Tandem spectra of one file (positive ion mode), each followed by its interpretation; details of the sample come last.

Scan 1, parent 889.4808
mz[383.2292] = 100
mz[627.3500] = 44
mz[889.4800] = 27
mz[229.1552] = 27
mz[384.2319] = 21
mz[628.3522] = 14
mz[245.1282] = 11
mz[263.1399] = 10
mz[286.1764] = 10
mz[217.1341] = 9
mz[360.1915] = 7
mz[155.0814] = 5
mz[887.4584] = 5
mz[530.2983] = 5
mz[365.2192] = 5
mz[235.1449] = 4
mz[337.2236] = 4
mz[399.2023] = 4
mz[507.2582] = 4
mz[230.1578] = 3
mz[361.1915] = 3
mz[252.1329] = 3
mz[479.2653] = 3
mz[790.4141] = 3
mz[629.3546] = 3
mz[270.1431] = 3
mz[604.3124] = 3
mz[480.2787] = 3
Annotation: [M+H]+ of C46H64N8O10; a weak lead is CCC(C)C(NC(=O)C1CCCN1C(=O)CNC(=O)C1CCCN1C(=O)C(Cc1ccccc1)NC(=O)C1CCCN1C(=O)C(Cc1ccc(O)cc1)NC(=O)C(N)C(C)C)C(=O)O or something close to it. Class: Carboxylic acids and derivatives. RT = 242 s.
Candidates for C46H64N8O10 [M+H]+, with the chance of each: CCC(C)C(NC(=O)C1CCCN1C(=O)CNC(=O)C1CCCN1C(=O)C(Cc1ccccc1)NC(=O)C1CCCN1C(=O)C(Cc1ccc(O)cc1)NC(=O)C(N)C(C)C)C(=O)O (0.38); something else (0.62)
Peak formulas, by exact mass: m/z 155.0814 C7H11N2O2+; m/z 217.1341 C13H17N2O+; m/z 229.1552 C11H21N2O3+; m/z 263.1399 C14H19N2O3+; m/z 889.4800 C46H65N8O10+ (precursor)

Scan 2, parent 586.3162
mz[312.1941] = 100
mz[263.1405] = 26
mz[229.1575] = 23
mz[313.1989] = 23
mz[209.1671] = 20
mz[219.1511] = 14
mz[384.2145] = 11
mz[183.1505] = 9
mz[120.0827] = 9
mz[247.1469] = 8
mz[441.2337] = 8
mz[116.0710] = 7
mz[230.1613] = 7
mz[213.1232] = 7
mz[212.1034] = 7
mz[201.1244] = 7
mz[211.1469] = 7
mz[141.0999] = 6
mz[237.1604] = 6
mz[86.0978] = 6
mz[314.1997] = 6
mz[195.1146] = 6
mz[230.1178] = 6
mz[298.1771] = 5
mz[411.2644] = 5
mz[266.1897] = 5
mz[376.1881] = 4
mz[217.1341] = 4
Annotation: Fragments with one fitting formula: 116.0710 C5H10NO2+, 86.0978 C5H12N+. RT = 255 s

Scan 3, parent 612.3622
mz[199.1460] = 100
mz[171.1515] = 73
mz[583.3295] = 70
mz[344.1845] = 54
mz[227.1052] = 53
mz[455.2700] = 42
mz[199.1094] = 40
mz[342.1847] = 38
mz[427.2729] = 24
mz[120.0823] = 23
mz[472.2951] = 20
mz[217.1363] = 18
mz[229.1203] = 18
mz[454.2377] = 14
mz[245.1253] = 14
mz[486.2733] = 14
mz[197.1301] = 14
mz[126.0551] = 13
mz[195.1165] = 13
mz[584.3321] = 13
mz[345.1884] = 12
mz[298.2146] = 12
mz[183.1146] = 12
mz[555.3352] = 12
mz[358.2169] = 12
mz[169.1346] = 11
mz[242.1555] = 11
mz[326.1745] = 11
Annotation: No annotation. RT = 255 s

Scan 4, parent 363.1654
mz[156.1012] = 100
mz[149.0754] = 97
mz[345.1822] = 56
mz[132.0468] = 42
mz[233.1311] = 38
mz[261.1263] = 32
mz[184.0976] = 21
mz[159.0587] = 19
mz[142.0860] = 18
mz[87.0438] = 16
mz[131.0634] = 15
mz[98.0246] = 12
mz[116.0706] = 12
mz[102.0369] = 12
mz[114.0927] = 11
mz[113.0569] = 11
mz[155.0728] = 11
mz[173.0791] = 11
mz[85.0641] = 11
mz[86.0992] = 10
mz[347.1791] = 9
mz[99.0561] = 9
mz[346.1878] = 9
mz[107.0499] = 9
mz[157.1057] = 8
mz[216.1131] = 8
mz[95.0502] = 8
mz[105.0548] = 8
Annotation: Composition C16H27O9+; not identified further. Another ion of the same compound would help confirm this. Much of the strong signal is not assigned to this ion. RT = 247 s

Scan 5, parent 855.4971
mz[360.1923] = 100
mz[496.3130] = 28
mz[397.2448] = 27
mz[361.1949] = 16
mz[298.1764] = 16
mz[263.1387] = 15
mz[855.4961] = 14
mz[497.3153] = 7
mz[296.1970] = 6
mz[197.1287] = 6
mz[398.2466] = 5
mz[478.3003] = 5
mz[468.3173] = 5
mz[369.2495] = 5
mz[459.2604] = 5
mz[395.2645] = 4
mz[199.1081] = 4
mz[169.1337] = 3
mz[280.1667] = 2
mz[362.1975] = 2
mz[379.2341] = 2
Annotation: [M+H]+ of C43H66N8O10; a weak lead is CC(C)C(NC(=O)C(NC(=O)C1CCCN1C(=O)C(N)C(C)O)C(C)C)C(=O)NC(C(=O)N1CCCC1C(=O)N1CCCC1C(=O)NC(Cc1ccccc1)C(=O)O)C(C)C or something close to it. RT = 237 s.
Candidates for C43H66N8O10 [M+H]+, with the chance of each: CC(C)C(NC(=O)C(NC(=O)C1CCCN1C(=O)C(N)C(C)O)C(C)C)C(=O)NC(C(=O)N1CCCC1C(=O)N1CCCC1C(=O)NC(Cc1ccccc1)C(=O)O)C(C)C (0.62); something else (0.38)
Peak formulas, by exact mass: m/z 197.1287 C10H17N2O2+; m/z 199.1081 C9H15N2O3+; m/z 296.1970 C15H26N3O3+; m/z 855.4961 C43H67N8O10+ (precursor)

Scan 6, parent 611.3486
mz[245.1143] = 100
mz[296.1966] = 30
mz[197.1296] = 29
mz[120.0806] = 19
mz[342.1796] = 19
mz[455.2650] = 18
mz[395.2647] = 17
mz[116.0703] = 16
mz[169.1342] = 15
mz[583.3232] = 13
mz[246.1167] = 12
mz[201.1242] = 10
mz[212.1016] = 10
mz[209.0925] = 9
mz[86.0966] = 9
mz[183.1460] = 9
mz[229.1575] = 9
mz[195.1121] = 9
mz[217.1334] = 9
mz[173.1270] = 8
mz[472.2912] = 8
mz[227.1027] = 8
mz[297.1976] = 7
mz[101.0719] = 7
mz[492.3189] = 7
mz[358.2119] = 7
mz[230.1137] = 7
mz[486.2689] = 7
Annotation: Fragments with one fitting formula: 116.0703 C5H10NO2+, 101.0719 C4H9N2O+, 86.0966 C5H12N+. RT = 250 s

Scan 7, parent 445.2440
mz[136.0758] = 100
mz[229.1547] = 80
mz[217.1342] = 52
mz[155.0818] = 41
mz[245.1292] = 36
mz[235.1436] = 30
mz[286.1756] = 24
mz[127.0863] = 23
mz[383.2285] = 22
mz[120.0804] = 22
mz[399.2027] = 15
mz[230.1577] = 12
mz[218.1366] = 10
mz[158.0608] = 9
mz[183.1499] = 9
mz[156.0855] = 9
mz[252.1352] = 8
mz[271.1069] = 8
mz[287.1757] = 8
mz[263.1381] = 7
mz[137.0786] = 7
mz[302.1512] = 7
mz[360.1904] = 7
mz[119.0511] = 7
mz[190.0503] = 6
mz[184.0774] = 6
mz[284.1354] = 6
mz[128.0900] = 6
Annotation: Precursor loses C2H6O to 399.2027. RT = 243 s

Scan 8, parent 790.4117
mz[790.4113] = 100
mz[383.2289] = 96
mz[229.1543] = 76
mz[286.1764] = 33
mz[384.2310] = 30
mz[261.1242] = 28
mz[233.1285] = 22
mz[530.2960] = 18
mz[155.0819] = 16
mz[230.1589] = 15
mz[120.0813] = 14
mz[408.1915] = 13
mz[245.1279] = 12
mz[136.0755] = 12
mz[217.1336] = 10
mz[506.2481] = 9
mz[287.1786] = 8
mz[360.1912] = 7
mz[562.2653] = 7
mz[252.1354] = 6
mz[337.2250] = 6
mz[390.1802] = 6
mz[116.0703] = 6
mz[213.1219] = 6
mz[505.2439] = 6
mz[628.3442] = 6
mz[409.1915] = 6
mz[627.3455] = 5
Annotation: [M+H]+ of C41H55N7O9; probably CCC(C)C(NC(=O)C1CCCN1C(=O)CNC(=O)C1CCCN1C(=O)C(Cc1ccccc1)NC(=O)C1CCCN1C(=O)C(N)Cc1ccc(O)cc1)C(=O)O or a near isomer. RT = 238 s.
Candidates for C41H55N7O9 [M+H]+, with the chance of each: CCC(C)C(NC(=O)C1CCCN1C(=O)CNC(=O)C1CCCN1C(=O)C(Cc1ccccc1)NC(=O)C1CCCN1C(=O)C(N)Cc1ccc(O)cc1)C(=O)O (0.71); something else (0.29)
Peak formulas, by exact mass: m/z 116.0703 C5H10NO2+; m/z 120.0813 C8H10N+; m/z 136.0755 C8H10NO+; m/z 155.0819 C7H11N2O2+; m/z 217.1336 C13H17N2O+; m/z 229.1543 C11H21N2O3+; m/z 233.1285 C13H17N2O2+; m/z 245.1279 C14H17N2O2+; m/z 261.1242 C14H17N2O3+; m/z 790.4113 C41H56N7O9+ (precursor)

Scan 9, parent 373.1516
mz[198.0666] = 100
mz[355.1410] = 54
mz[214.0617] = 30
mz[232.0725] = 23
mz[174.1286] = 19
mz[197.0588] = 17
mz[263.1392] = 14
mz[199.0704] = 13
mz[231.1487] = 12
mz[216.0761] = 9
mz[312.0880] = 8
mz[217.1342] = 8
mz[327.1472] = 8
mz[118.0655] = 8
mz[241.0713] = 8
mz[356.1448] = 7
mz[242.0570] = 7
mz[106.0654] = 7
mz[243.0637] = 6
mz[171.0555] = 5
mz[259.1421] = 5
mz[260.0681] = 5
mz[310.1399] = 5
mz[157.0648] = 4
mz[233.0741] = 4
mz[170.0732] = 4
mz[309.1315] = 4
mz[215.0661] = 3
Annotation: Best ion formula, uncertain: C18H21N4O5+. RT = 252 s.
Peak formulas, by exact mass: m/z 106.0654 C7H8N+; m/z 118.0655 C8H8N+; m/z 157.0648 C11H9O+; m/z 171.0555 C10H7N2O+; m/z 174.1286 C12H16N+; m/z 197.0588 C13H9O2+; m/z 198.0666 C11H8N3O+; m/z 214.0617 C11H8N3O2+; m/z 216.0761 C11H10N3O2+; m/z 217.1342 C13H17N2O+; m/z 231.1487 C14H19N2O+; m/z 232.0725 C11H10N3O3+; m/z 241.0713 C12H9N4O2+; m/z 242.0570 C12H8N3O3+; m/z 263.1392 C14H19N2O3+; m/z 312.0880 C17H14NO5+ loss of CH7N3; m/z 327.1472 C17H19N4O3+ loss of CH2O2; m/z 355.1410 C18H19N4O4+ loss of H2O

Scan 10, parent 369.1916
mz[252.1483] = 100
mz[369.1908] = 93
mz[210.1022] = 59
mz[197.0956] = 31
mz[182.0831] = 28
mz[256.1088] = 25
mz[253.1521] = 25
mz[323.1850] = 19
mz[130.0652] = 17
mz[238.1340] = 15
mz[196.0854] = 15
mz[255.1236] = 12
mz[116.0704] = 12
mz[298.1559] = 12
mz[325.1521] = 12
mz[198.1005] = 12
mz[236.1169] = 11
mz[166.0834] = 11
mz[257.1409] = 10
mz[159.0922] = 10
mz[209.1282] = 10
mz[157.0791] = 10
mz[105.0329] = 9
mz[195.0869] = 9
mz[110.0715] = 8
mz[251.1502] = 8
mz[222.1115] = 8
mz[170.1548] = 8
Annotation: C20H25N4O3+; most likely C20H24N4O3 as [M+H]+. No structure assigned. RT = 236 s.
Peak formulas, by exact mass: m/z 105.0329 C7H5O+; m/z 110.0715 C5H8N3+; m/z 116.0704 C5H10NO2+; m/z 130.0652 C9H8N+; m/z 159.0922 C10H11N2+; m/z 170.1548 C10H20NO+; m/z 195.0869 C8H11N4O2+; m/z 196.0854 C12H10N3+; m/z 197.0956 C14H13O+; m/z 209.1282 C11H17N2O2+; m/z 210.1022 C13H12N3+; m/z 222.1115 C12H16NO3+; m/z 236.1169 C15H14N3+; m/z 238.1340 C15H16N3+; m/z 251.1502 C12H19N4O2+; m/z 252.1483 C16H18N3+; m/z 255.1236 C14H15N4O+; m/z 256.1088 C14H14N3O2+; m/z 257.1409 C14H17N4O+; m/z 298.1559 C17H20N3O2+ loss of C3H5NO; m/z 323.1850 C19H23N4O+ loss of CH2O2; m/z 325.1521 C19H21N2O3+ loss of CH4N2; m/z 369.1908 C20H25N4O3+ (precursor)

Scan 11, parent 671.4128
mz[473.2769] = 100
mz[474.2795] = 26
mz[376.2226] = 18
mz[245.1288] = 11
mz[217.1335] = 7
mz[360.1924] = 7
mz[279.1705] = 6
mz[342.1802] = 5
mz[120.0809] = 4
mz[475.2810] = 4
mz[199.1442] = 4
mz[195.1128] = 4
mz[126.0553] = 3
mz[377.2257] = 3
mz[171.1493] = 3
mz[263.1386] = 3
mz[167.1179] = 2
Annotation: [M+H]+ of C35H54N6O7; a weak lead is CC(C)CC(NC(=O)C(Cc1ccccc1)NC(=O)C1CCCN1C(=O)C1CCCN1C(=O)C(NC(=O)C(N)C(C)C)C(C)C)C(=O)O or something close to it. Class: Polypeptides. RT = 242 s.
Candidates for C35H54N6O7 [M+H]+, with the chance of each: CC(C)CC(NC(=O)C(Cc1ccccc1)NC(=O)C1CCCN1C(=O)C1CCCN1C(=O)C(NC(=O)C(N)C(C)C)C(C)C)C(=O)O (0.58); CCC(C)C(NC(=O)C(Cc1ccccc1)NC(=O)C1CCCN1C(=O)C1CCCN1C(=O)C(NC(=O)C(N)C(C)C)C(C)C)C(=O)O (in silico) (0.05); something else (0.37)
Peak formulas, by exact mass: m/z 120.0809 C8H10N+; m/z 199.1442 C10H19N2O2+; m/z 217.1335 C13H17N2O+; m/z 245.1288 C14H17N2O2+; m/z 279.1705 C15H23N2O3+

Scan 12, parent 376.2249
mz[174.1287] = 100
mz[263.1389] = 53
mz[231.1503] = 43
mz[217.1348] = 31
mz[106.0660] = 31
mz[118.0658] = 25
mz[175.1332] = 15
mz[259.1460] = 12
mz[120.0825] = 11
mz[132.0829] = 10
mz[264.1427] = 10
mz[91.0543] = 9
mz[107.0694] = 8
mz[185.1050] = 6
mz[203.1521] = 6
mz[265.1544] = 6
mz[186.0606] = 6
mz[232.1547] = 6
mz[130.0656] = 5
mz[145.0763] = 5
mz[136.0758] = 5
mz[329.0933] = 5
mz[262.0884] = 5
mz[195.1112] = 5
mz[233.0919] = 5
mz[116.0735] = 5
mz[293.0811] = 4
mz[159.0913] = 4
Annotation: Best ion formula, uncertain: C20H30N3O4+. Class: Carboxylic acids and derivatives. RT = 253 s.
Peak formulas, by exact mass: m/z 91.0543 C7H7+; m/z 106.0660 C7H8N+; m/z 118.0658 C8H8N+; m/z 120.0825 C8H10N+; m/z 130.0656 C9H8N+; m/z 136.0758 C8H10NO+; m/z 145.0763 C9H9N2+; m/z 159.0913 C10H11N2+; m/z 174.1287 C12H16N+; m/z 195.1112 C10H15N2O2+; m/z 217.1348 C13H17N2O+; m/z 231.1503 C14H19N2O+; m/z 233.0919 C12H13N2O3+; m/z 259.1460 C15H19N2O2+; m/z 263.1389 C14H19N2O3+; m/z 265.1544 C14H21N2O3+

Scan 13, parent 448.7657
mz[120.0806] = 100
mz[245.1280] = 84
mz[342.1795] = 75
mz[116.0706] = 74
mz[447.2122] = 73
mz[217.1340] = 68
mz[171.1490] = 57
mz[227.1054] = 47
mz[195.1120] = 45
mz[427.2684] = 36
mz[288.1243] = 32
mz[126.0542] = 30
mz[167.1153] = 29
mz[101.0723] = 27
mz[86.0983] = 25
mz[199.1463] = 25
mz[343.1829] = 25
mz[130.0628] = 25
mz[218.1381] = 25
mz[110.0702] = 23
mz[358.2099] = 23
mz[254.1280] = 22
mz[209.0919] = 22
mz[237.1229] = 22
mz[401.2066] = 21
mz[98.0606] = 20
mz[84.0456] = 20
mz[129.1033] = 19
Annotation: Fragments with one fitting formula: 116.0706 C5H10NO2+, 101.0723 C4H9N2O+, 86.0983 C5H12N+, 84.0456 C4H6NO+. Commonly read as 86.0983 (leucine or isoleucine immonium), 84.0456 (glutamate or glutamine fragment), though other structures fit. RT = 237 s

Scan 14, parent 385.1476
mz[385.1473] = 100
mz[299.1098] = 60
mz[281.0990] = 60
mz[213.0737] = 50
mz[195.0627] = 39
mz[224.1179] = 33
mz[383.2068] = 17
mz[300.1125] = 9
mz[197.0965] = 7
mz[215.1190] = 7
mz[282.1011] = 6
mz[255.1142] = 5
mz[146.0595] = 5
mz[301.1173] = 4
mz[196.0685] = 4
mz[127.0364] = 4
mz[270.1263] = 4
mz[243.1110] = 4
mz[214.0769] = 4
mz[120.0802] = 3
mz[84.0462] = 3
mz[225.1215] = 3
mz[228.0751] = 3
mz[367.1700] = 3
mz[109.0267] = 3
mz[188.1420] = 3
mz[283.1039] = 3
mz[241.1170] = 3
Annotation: Likely CC(O)CC(=O)OC(C)CC(=O)OC(C)CC(=O)OC(C)CC(=O)O (C16H26O9, [M+Na]+). Class: Carboxylic acids and derivatives. RT = 246 s.
Candidates for C16H26O9 [M+Na]+, with the chance of each: CC(O)CC(=O)OC(C)CC(=O)OC(C)CC(=O)OC(C)CC(=O)O (0.74); something else (0.26)
Peak formulas, by exact mass: m/z 127.0364 C4H8NaO3+; m/z 195.0627 C8H12NaO4+; m/z 197.0965 C14H13O+; m/z 385.1473 C16H26NaO9+ (precursor)

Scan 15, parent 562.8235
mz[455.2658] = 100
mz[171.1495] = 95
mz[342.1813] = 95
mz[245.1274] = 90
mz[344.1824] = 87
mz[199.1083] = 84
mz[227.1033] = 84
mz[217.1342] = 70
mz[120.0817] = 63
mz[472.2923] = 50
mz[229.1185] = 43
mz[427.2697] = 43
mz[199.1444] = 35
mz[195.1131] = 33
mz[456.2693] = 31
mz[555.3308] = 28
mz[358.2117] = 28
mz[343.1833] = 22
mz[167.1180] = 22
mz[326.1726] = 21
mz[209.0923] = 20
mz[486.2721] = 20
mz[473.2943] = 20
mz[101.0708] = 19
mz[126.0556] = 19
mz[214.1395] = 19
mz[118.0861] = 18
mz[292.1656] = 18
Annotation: Fragments with one fitting formula: 118.0861 C5H12NO2+, 101.0708 C4H9N2O+. RT = 245 s

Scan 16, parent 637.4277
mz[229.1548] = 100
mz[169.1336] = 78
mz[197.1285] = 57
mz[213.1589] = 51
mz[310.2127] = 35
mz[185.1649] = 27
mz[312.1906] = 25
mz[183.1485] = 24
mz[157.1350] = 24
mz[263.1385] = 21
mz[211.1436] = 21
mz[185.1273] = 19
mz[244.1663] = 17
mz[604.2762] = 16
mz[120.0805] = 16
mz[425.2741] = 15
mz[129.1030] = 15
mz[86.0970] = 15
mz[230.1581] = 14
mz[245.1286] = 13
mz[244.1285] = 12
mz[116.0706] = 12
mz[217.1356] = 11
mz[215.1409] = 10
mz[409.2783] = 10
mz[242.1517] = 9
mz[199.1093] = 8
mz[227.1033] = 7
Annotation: C32H57N6O7+; most likely C32H56N6O7 as [M+H]+. No structure assigned. RT = 236 s.
Peak formulas, by exact mass: m/z 86.0970 C5H12N+; m/z 116.0706 C5H10NO2+; m/z 120.0805 C8H10N+; m/z 129.1030 C6H13N2O+; m/z 157.1350 C8H17N2O+; m/z 169.1336 C9H17N2O+; m/z 183.1485 C10H19N2O+; m/z 185.1273 C9H17N2O2+; m/z 185.1649 C10H21N2O+; m/z 197.1285 C10H17N2O2+; m/z 199.1093 C9H15N2O3+; m/z 211.1436 C11H19N2O2+; m/z 213.1589 C11H21N2O2+; m/z 217.1356 C13H17N2O+; m/z 229.1548 C11H21N2O3+; m/z 244.1285 C10H18N3O4+; m/z 244.1663 C11H22N3O3+; m/z 245.1286 C14H17N2O2+; m/z 263.1385 C14H19N2O3+; m/z 310.2127 C16H28N3O3+

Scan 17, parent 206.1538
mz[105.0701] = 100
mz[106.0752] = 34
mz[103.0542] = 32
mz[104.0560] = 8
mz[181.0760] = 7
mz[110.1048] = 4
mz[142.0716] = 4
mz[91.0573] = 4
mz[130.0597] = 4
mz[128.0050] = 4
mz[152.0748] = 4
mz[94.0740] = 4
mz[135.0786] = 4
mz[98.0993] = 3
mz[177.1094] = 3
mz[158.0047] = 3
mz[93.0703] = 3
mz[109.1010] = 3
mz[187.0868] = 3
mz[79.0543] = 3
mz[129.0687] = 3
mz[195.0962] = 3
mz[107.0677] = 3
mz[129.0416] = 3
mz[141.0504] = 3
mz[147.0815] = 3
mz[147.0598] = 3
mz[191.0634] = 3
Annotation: Composition C13H20NO+; not identified further. A better scan would help confirm this. RT = 242 s.
Peak formulas, by exact mass: m/z 103.0542 C8H7+; m/z 105.0701 C8H9+

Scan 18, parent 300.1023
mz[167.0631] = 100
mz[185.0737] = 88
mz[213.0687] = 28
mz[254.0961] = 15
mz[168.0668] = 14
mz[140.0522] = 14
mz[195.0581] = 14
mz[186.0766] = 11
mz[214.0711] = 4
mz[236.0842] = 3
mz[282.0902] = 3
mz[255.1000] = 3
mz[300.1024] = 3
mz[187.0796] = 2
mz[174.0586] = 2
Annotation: Ranked ion formulas (unconfirmed): C12H18N3O4S+ (score 0.61, explains 94%). The first would be C12H17N3O4S as [M+H]+. Under C12H18N3O4S+: fragment formulas: 254.0961 C11H16N3O2S+, 213.0687 C9H13N2O2S+, 195.0581 C9H11N2OS+, 185.0737 C8H13N2OS+, 167.0631 C8H11N2S+, 140.0522 C7H10NS+. Precursor loses CH2O2 to 254.0961. RT = 261 s

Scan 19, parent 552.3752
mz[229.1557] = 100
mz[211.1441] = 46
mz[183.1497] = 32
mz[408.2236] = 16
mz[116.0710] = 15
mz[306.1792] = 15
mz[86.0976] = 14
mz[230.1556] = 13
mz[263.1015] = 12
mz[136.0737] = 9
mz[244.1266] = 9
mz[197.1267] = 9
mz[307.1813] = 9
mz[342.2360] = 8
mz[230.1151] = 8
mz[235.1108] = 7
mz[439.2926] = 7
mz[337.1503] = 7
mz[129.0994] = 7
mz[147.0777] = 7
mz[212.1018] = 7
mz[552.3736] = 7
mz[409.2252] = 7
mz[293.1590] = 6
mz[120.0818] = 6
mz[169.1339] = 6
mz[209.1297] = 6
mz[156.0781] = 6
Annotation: Best ion formula, uncertain: C28H50N5O6+. RT = 242 s.
Candidates for C28H49N5O6 [M+H]+, with the chance of each: CCC(C)C(N)C(=O)N1CCCC1C(=O)NC(C(=O)N1CCCC1C(=O)NC(C(=O)O)C(C)CC)C(C)CC (in silico) (0.20); something else (0.80)
Peak formulas, by exact mass: m/z 86.0976 C5H12N+; m/z 116.0710 C5H10NO2+; m/z 120.0818 C8H10N+; m/z 147.0777 C5H11N2O3+; m/z 169.1339 C9H17N2O+; m/z 183.1497 C10H19N2O+; m/z 209.1297 C11H17N2O2+; m/z 211.1441 C11H19N2O2+; m/z 212.1018 C9H14N3O3+; m/z 229.1557 C11H21N2O3+; m/z 230.1556 C15H20NO+; m/z 235.1108 C17H15O+; m/z 293.1590 C14H21N4O3+; m/z 337.1503 C15H21N4O5+; m/z 408.2236 C19H30N5O5+; m/z 552.3736 C28H50N5O6+ (precursor)

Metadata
Source given for the study: environmental samples
Acquired on: maXis
Preparation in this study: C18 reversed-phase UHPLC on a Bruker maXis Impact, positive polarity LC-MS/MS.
Setting: cave
Material: bacterial isolate
Project: Cave Bacteria Metabolic Profiling
Repository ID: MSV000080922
